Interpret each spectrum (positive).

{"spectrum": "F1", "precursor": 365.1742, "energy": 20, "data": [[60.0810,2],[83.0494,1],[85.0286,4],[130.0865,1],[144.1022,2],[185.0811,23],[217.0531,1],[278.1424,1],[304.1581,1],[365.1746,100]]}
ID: Main product ions: 185.0811 C9H13O4+, 144.1022 C7H14NO2+, 85.0286 C4H5O2+, 60.0810 C3H10N+. C15H29N2O6S+; most likely C15H28N2O6S as [M+H]+. No structure assigned. (p = 0.71).
Structure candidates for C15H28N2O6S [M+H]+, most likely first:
CC(SCC(N)C(=O)O)C(C)C(=O)OC(CC(=O)[O-])C[N+](C)(C)C (in silico), p=0.12
other, p=0.88

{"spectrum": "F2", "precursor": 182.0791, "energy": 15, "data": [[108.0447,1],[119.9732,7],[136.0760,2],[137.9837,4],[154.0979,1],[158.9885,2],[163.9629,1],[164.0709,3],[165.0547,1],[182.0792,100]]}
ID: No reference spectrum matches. No formula scored well. By mass alone: 108.0447 C6H6NO+.

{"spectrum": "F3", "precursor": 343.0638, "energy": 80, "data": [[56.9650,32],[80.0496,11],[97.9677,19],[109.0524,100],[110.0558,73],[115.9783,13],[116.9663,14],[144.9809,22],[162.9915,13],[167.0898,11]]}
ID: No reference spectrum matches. No formula scored well. By mass alone: 80.0496 C5H6N+.

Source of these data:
Study organism: Homo sapiens
Data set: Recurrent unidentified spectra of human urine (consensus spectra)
